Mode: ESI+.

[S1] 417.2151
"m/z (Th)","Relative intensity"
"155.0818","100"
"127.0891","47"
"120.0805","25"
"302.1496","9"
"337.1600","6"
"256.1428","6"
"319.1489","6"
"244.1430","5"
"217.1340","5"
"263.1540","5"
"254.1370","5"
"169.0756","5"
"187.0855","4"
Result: Best ion formula, uncertain: C21H29N4O5+. Confidence 0.65. Retention time: 2.5 min.
Peak assignments: 120.0805 = C8H10N+; 155.0818 = C7H11N2O2+; 169.0756 = C11H9N2+; 187.0855 = C11H11N2O+; 217.1340 = C13H17N2O+; 244.1430 = C14H18N3O+; 254.1370 = C13H20NO4+; 256.1428 = C15H18N3O+; 263.1540 = C18H19N2+; 302.1496 = C16H20N3O3+
Chance of each structure for C21H28N4O5 [M+H]+: NCC(=O)N1CCCC1C(=O)NC(Cc1ccccc1)C(=O)N1CCCC1C(=O)O (in silico) (0.11); none of these (0.89)

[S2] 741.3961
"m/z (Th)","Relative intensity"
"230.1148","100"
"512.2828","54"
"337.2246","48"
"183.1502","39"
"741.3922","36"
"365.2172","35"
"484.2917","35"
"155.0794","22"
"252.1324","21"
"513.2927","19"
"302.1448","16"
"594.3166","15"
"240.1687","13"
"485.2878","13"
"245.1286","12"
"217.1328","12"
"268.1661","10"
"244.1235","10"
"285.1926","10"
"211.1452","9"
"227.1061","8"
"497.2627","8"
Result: Tentatively CCC(C)C(NC(=O)C1CCCN1C(=O)CNC(=O)C1CCCN1C(=O)C(N)Cc1ccccc1)C(=O)N1CCCC1C(=O)NC(CC(N)=O)C(=O)O or a related isomer (C36H52N8O9, [M+H]+). Confidence 0.53. Retention time: 2.6 min.
Peak assignments: 183.1502 = C10H19N2O+; 211.1452 = C11H19N2O2+; 217.1328 = C13H17N2O+; 244.1235 = C5H18N5O6+; 268.1661 = C13H22N3O3+; 285.1926 = C13H25N4O3+; 741.3922 = C36H53N8O9+ (precursor)
Chance of each structure for C36H52N8O9 [M+H]+: CCC(C)C(NC(=O)C1CCCN1C(=O)CNC(=O)C1CCCN1C(=O)C(N)Cc1ccccc1)C(=O)N1CCCC1C(=O)NC(CC(N)=O)C(=O)O (0.53); CC(C)CC(NC(=O)C1CCCN1C(=O)CNC(=O)C1CCCN1C(=O)C(N)Cc1ccccc1)C(=O)N1CCCC1C(=O)NC(CC(N)=O)C(=O)O (in silico) (0.03); none of these (0.44)

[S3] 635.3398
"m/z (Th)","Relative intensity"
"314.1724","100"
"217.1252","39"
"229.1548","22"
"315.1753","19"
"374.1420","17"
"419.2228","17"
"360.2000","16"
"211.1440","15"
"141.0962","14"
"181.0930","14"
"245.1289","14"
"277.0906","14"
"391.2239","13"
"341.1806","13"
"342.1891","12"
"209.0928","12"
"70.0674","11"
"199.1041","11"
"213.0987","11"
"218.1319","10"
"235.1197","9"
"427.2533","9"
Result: Best ion formula, uncertain: C30H47N6O9+. This scan alone may not settle the call. Confidence 0.72. Retention time: 2.4 min.
Peak assignments: 181.0930 = C4H13N4O4+; 199.1041 = C4H15N4O5+; 209.0928 = C10H13N2O3+; 211.1440 = C11H19N2O2+; 229.1548 = C11H21N2O3+; 245.1289 = C14H17N2O2+

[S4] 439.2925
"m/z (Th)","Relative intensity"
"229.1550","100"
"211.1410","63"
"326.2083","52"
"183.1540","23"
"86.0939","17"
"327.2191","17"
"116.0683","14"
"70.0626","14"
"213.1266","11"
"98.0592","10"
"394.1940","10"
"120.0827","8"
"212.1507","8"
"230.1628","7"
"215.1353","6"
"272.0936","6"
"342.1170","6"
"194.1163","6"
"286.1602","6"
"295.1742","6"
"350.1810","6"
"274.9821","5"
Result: Best ion formula, uncertain: C22H39N4O5+. Confidence 0.65. Retention time: 2.8 min.
Peak assignments: 98.0592 = C5H8NO+; 194.1163 = C11H16NO2+; 211.1410 = C6H19N4O4+; 213.1266 = C15H17O+; 229.1550 = C11H21N2O3+; 295.1742 = C14H23N4O3+
Chance of each structure for C22H38N4O5 [M+H]+: CC(C)CC(N)C(=O)N1CCCC1C(=O)N1CCCC1C(=O)NC(CC(C)C)C(=O)O (0.06); CCC(C)C(N)C(=O)N1CCCC1C(=O)N1CCCC1C(=O)NC(C(=O)O)C(C)CC (in silico) (0.04); none of these (0.90)

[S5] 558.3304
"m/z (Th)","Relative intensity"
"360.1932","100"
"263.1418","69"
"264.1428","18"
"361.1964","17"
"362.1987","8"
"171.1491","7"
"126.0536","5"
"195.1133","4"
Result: [M+H]+ of C29H43N5O6; probably CC(C)C(N)C(=O)NC(C(=O)N1CCCC1C(=O)N1CCCC1C(=O)NC(Cc1ccccc1)C(=O)O)C(C)C or a near isomer. Class: Polypeptides. Confidence 0.77. Retention time: 2.7 min.
Peak assignments: 171.1491 = C9H19N2O+; 195.1133 = C10H15N2O2+; 360.1932 = C19H26N3O4+
Chance of each structure for C29H43N5O6 [M+H]+: CC(C)C(N)C(=O)NC(C(=O)N1CCCC1C(=O)N1CCCC1C(=O)NC(Cc1ccccc1)C(=O)O)C(C)C (0.77); none of these (0.23)

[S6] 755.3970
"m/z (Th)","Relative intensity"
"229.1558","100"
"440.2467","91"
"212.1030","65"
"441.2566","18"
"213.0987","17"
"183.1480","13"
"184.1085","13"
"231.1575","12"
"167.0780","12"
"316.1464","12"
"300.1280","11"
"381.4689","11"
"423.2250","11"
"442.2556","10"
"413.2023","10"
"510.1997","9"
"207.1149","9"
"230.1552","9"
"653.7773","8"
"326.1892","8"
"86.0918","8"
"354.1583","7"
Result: Likely formula C33H54N8O12 ([M+H]+, ion C33H55N8O12+). Confidence 0.84. Retention time: 2.6 min.
Peak assignments: 183.1480 = C10H19N2O+; 184.1085 = C8H14N3O2+; 212.1030 = C9H14N3O3+; 229.1558 = C11H21N2O3+; 230.1552 = C15H20NO+

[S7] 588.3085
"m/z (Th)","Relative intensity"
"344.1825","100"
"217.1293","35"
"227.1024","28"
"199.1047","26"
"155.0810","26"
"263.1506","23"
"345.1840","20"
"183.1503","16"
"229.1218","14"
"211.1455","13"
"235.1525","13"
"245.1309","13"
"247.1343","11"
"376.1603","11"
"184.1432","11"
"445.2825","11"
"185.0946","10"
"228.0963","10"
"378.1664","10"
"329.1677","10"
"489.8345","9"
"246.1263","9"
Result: Likely formula C29H41N5O8 ([M+H]+, ion C29H42N5O8+). This scan alone may not settle the call. Confidence 0.87. Retention time: 2.7 min.
Peak assignments: 155.0810 = C7H11N2O2+; 183.1503 = C10H19N2O+; 184.1432 = C9H18N3O+; 199.1047 = C4H15N4O5+; 217.1293 = C8H17N4O3+; 227.1024 = C10H15N2O4+; 229.1218 = C15H17O2+; 247.1343 = C15H19O3+; 376.1603 = C17H22N5O5+

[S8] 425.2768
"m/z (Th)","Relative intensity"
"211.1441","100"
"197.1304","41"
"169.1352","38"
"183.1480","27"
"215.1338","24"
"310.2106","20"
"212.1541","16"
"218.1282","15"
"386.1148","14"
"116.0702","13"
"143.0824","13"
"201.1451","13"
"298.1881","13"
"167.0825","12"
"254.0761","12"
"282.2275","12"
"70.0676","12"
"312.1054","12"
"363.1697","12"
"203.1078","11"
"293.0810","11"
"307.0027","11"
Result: Likely formula C21H36N4O5 ([M+H]+, ion C21H37N4O5+). This scan alone may not settle the call. Confidence 0.90. Retention time: 2.5 min.
Peak assignments: 116.0702 = C5H10NO2+; 143.0824 = C6H11N2O2+; 167.0825 = C8H11N2O2+; 169.1352 = C9H17N2O+; 183.1480 = C10H19N2O+; 203.1078 = C13H15O2+; 211.1441 = C11H19N2O2+; 218.1282 = C12H16N3O+; 254.0761 = C10H12N3O5+; 310.2106 = C16H28N3O3+
Chance of each structure for C21H36N4O5 [M+H]+: CC(C)CC(N)C(=O)N1CCCC1C(=O)NC(C(=O)N1CCCC1C(=O)O)C(C)C (in silico) (0.12); CCC(C)C(N)C(=O)N1CCCC1C(=O)NC(C(=O)N1CCCC1C(=O)O)C(C)C (in silico) (0.04); none of these (0.84)

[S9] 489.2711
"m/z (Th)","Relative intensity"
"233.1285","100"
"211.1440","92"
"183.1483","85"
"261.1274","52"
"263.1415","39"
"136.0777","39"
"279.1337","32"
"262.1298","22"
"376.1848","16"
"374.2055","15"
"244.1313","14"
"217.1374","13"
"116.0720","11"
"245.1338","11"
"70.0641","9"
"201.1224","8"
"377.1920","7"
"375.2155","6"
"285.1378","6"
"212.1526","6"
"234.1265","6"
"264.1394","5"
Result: Best ion formula, uncertain: C25H37N4O6+. This scan alone may not settle the call. Confidence 0.65. Retention time: 2.4 min.
Peak assignments: 70.0641 = C4H8N+; 116.0720 = C5H10NO2+; 183.1483 = C10H19N2O+; 201.1224 = C9H17N2O3+; 211.1440 = C11H19N2O2+; 233.1285 = C13H17N2O2+; 234.1265 = C17H16N+; 245.1338 = C19H17+; 261.1274 = C19H17O+; 264.1394 = C18H18NO+; 279.1337 = C14H19N2O4+; 285.1378 = C15H17N4O2+; 374.2055 = C20H28N3O4+; 376.1848 = C19H26N3O5+; 377.1920 = C21H29O6+
Chance of each structure for C25H36N4O6 [M+H]+: CC(C)CC(N)C(=O)N1CCCC1C(=O)NC(Cc1ccc(O)cc1)C(=O)N1CCCC1C(=O)O (0.21); CCC(C)C(N)C(=O)N1CCCC1C(=O)NC(Cc1ccc(O)cc1)C(=O)N1CCCC1C(=O)O (in silico) (0.03); none of these (0.76)

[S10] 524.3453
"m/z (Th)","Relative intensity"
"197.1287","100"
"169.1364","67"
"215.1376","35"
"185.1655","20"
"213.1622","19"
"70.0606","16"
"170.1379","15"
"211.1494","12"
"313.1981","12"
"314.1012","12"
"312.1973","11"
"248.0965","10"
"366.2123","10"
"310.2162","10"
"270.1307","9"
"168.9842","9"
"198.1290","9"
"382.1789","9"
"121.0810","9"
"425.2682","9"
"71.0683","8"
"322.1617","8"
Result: Best ion formula, uncertain: C26H46N5O6+. Confidence 0.57. Retention time: 2.6 min.
Peak assignments: 185.1655 = C10H21N2O+; 197.1287 = C10H17N2O2+; 211.1494 = C16H19+; 248.0965 = C7H14N5O5+; 313.1981 = C17H29O5+; 322.1617 = C17H24NO5+; 366.2123 = C17H28N5O4+
Chance of each structure for C26H45N5O6 [M+H]+: CC(C)CC(NC(=O)C(N)C(C)C)C(=O)N1CCCC1C(=O)NC(C(=O)N1CCCC1C(=O)O)C(C)C (0.10); CCC(C)C(NC(=O)C1CCCN1C(=O)C(N)C(C)C)C(=O)N1CCCC1C(=O)NC(C(=O)O)C(C)C (in silico) (0.05); none of these (0.85)

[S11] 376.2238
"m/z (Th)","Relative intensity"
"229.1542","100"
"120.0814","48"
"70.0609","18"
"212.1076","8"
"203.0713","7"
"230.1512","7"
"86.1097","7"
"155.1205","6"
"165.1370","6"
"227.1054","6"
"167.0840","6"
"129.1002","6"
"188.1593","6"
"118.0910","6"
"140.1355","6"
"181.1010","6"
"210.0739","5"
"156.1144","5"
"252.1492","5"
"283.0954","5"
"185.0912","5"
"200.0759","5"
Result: Best ion formula, uncertain: C20H30N3O4+. Confidence 0.58. Retention time: 2.6 min.
Peak assignments: 120.0814 = C8H10N+; 165.1370 = C10H17N2+; 167.0840 = C13H11+; 181.1010 = C14H13+; 185.0912 = C8H13N2O3+; 203.0713 = C12H11O3+; 210.0739 = C10H12NO4+; 212.1076 = C14H14NO+; 227.1054 = C15H15O2+; 229.1542 = C11H21N2O3+
Chance of each structure for C20H29N3O4 [M+H]+: Phe-Pro-Ile, CCC(C)C(NC(=O)C1CCCN1C(=O)C(N)Cc1ccccc1)C(=O)O (0.38); CC(C)C(NC(=O)C1CCN(C(=O)C(N)Cc2ccccc2)CC1)C(=O)O (0.06); none of these (0.56)

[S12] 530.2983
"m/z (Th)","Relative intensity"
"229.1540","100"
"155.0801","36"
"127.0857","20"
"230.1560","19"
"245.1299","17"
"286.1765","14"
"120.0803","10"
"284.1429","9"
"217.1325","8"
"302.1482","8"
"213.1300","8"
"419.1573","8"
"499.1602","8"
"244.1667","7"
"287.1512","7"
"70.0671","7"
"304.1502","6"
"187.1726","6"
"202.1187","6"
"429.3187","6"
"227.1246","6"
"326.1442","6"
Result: Tentatively CCC(C)C(NC(=O)C1CCCN1C(=O)CNC(=O)C1CCCN1C(=O)C(N)Cc1ccccc1)C(=O)O or a related isomer (C27H39N5O6, [M+H]+). Class: Polypeptides. This scan alone may not settle the call. Confidence 0.52. Retention time: 2.5 min.
Peak assignments: 120.0803 = C8H10N+; 127.0857 = C6H11N2O+; 202.1187 = C8H16N3O3+; 217.1325 = C13H17N2O+; 227.1246 = C7H19N2O6+; 229.1540 = C11H21N2O3+; 284.1429 = C21H18N+; 286.1765 = C13H24N3O4+; 304.1502 = C12H22N3O6+; 326.1442 = C13H20N5O5+
Chance of each structure for C27H39N5O6 [M+H]+: CCC(C)C(NC(=O)C1CCCN1C(=O)CNC(=O)C1CCCN1C(=O)C(N)Cc1ccccc1)C(=O)O (0.33); CC(C)CC(NC(=O)C1CCCN1C(=O)CNC(=O)C1CCCN1C(=O)C(N)Cc1ccccc1)C(=O)O (in silico) (0.07); CCC(C)C(NC(=O)C1CCCN1C(=O)C(Cc1ccccc1)NC(=O)C1CCCN1C(=O)CN)C(=O)O (0.03); none of these (0.57)

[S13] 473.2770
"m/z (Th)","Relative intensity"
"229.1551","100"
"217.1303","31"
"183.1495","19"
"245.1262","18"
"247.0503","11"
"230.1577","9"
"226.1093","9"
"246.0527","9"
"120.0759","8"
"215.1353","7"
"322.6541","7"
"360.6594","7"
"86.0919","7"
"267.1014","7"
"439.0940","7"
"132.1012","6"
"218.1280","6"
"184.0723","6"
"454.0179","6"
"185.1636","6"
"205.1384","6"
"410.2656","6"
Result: Likely formula C25H36N4O5 ([M+H]+, ion C25H37N4O5+). Class: Polypeptides. This scan alone may not settle the call. Confidence 0.88. Retention time: 2.8 min.
Peak assignments: 120.0759 = C3H10N3O2+; 132.1012 = C6H14NO2+; 183.1495 = C10H19N2O+; 184.0723 = C7H10N3O3+; 185.1636 = C10H21N2O+; 217.1303 = C8H17N4O3+; 218.1280 = C12H16N3O+; 226.1093 = C11H16NO4+; 229.1551 = C11H21N2O3+; 267.1014 = C17H15O3+
Chance of each structure for C25H36N4O5 [M+H]+: CCC(C)C(NC(=O)C1CCCN1C(=O)C(Cc1ccccc1)NC(=O)C1CCCN1)C(=O)O (in silico) (0.15); CC(C)CC(NC(=O)C1CCCN1C(=O)C(Cc1ccccc1)NC(=O)C1CCCN1)C(=O)O (in silico) (0.03); none of these (0.82)

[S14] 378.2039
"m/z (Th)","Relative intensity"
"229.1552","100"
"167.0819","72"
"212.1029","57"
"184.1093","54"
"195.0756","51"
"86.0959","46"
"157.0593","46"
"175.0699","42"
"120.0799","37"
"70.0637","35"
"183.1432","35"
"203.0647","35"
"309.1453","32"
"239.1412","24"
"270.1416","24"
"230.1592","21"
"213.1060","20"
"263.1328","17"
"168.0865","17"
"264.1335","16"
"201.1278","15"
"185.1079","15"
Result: Probably not a sample metabolite as such: magnesium adduct ion, MgC18H30N2O5+. Confidence 0.60. Retention time: 2.6 min.

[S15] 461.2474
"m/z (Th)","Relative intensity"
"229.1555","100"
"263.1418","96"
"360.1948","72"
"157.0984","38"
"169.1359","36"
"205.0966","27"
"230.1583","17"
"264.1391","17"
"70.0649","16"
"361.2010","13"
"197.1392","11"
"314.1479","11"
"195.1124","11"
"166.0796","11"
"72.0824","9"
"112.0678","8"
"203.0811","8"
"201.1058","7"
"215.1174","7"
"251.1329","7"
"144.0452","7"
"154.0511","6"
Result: Likely formula C20H36N4O6S ([M+H]+, ion C20H37N4O6S+). This scan alone may not settle the call. Confidence 0.75. Retention time: 2.4 min.
Peak assignments: 70.0649 = C4H8N+; 72.0824 = C4H10N+; 144.0452 = C9H6NO+; 154.0511 = C7H8NO3+; 157.0984 = C7H13N2O2+; 195.1124 = C10H15N2O2+; 197.1392 = C9H17N4O+; 201.1058 = C9H17N2OS+; 203.0811 = C11H11N2O2+; 205.0966 = C11H13N2O2+; 215.1174 = C13H15N2O+; 229.1555 = C11H21N2O3+; 314.1479 = C17H20N3O3+
Chance of each structure for C20H36N4O6S [M+H]+: CCC(C)C(NC(=O)C1CCCN1C(=O)C(CCSC)NC(=O)C(N)C(C)O)C(=O)O (in silico) (0.08); CSCCC(NC(=O)C(N)C(C)O)C(=O)N1CCCC1C(=O)NC(CC(C)C)C(=O)O (in silico) (0.04); none of these (0.88)

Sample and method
Source: Pseudomonas aeruginosa
Mass spectrometer: microTOF LC
Study design: A full P. aeruginosa PA14 transposon mutant library was grown in plates and extracted with ethyl acetate/methanol. Extracts were analyzed by LC-MS/MS to link individual gene disruptions to changes in metabolite production.
Sample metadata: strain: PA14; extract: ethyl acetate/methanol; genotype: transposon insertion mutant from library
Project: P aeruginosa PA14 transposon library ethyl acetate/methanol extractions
